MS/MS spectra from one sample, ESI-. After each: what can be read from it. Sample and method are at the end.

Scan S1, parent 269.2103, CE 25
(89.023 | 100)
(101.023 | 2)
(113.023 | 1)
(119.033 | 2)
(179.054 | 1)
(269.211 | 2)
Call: Tentative composition C16H29O3-. A better scan would help confirm this. Much of the strong signal is not assigned to this ion. The spectrum may be mixed. RT 1.3 min.

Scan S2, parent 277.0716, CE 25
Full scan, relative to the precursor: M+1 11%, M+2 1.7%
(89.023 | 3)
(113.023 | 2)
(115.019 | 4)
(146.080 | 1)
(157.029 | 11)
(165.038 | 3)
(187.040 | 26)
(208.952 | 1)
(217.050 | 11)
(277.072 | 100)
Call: Losses from the precursor: C2H4O2 to 217.050, C6H10O5 to 115.019. No confident formula. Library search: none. RT 1.5 min.

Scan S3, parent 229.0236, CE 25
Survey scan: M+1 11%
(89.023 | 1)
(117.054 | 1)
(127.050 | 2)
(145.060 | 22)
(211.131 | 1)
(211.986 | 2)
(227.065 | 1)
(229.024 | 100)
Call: Reads as inorganic or metal-containing ion. A better scan would help confirm this. Estimated probability 0.78. RT 1.4 min.

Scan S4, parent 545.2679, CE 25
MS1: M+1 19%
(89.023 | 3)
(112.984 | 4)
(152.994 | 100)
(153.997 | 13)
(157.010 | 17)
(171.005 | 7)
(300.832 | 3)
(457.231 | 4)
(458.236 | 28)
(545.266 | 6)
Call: Probably LPS 20:4, C26H44NO9P, as [M-H]-. The selected precursor is its M+1 isotope peak. Estimated probability 0.87. RT 1.4 min.

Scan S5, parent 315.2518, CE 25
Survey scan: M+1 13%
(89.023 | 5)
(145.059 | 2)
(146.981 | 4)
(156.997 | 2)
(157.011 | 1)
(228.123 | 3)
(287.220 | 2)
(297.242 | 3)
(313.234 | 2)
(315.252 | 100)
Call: Tentative composition C18H35O4-. RT 1.4 min.

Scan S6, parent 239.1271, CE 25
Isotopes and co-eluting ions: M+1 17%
(89.023 | 5)
(101.059 | 4)
(126.903 | 14)
(154.062 | 16) (C8H10O3-•)
(154.974 | 2)
(167.142 | 6) (C11H19O-)
(182.057 | 2)
(195.137 | 100) (C12H19O2-)
(223.027 | 3)
(239.127 | 22) (precursor)
Call: Likely formula C13H20O4 ([M-H]-, ion C13H19O4-). A better scan would help confirm this. Estimated probability 0.92. RT 1.2 min.
Chance of each structure for C13H20O4 [M-H]-: CC(C)CC(=O)C1=C(O)C(CC(C)C)OC1=O (0.06); CC(C)(C)C(=O)C1(O)OC(=O)C=C1C(C)(C)C (in silico) (0.06); other (0.88)

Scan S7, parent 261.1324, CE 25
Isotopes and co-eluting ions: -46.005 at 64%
(125.095 | 45) (C8H13O-)
(130.936 | 4)
(174.953 | 4)
(176.898 | 5)
(187.096 | 100) (C9H15O4-)
(261.132 | 57) (precursor)
Call: Tentative composition C12H21O6-. Estimated probability 0.51. RT 1.4 min.

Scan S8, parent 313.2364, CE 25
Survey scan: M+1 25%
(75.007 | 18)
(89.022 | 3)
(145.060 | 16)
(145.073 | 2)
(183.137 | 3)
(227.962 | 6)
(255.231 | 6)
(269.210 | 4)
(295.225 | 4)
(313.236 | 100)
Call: Composition C18H33O4-; not identified further. A better scan would help confirm this. RT 1.3 min.

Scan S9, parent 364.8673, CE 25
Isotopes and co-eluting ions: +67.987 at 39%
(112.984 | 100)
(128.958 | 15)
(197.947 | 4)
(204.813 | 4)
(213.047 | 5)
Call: Reads as inorganic or metal-containing ion. Estimated probability 0.80. RT 1.3 min.

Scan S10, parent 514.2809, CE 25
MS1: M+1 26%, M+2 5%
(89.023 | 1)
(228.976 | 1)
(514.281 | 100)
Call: Tentative composition C26H44NO7S-. A better scan would help confirm this. RT 1.3 min.

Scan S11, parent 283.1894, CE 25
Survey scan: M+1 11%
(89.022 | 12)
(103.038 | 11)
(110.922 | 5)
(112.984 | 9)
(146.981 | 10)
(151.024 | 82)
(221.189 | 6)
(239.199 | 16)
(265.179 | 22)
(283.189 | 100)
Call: Composition C16H27O4-; not identified further. A better scan would help confirm this. RT 1.5 min.

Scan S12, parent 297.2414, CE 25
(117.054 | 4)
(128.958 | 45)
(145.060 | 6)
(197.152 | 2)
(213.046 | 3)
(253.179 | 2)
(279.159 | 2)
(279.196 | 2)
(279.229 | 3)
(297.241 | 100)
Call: Tentative composition C18H33O3-. A better scan would help confirm this. The spectrum may be mixed. RT 1.2 min.

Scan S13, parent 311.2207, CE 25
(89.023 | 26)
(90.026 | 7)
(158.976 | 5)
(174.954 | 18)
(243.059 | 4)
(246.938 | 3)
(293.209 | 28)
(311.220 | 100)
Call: Composition C18H31O4-; not identified further. A better scan would help confirm this. The spectrum may be mixed. RT 1.4 min.

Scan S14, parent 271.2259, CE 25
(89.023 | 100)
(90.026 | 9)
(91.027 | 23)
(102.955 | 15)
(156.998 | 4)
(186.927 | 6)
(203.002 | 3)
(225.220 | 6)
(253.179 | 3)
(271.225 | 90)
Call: Tentative composition C16H31O3-. A better scan would help confirm this. Much of the strong signal is not assigned to this ion. The spectrum may be mixed. RT 1.3 min.

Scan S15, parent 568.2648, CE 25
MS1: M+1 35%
(78.957 | 5)
(152.994 | 100) (C3H6O5P-)
(171.005 | 5) (C3H8O6P-)
(481.232 | 24) (C25H38O7P-)
(568.262 | 4) (precursor)
Call: Tentatively the lipid LPE 22:7 (C27H42NO7P, [M+HCOO]-). Another ion of the same compound would help confirm this. Estimated probability 0.53. RT 1.4 min.

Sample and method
Sample origin: Mus musculus
Instrument: Thermo Q Exactive Plus Orbitrap
Method: negative mode, reversed phase C18
Treatment: normal diet
Time: 16 weeks
Material: liver
Genotype: wild type
Sample: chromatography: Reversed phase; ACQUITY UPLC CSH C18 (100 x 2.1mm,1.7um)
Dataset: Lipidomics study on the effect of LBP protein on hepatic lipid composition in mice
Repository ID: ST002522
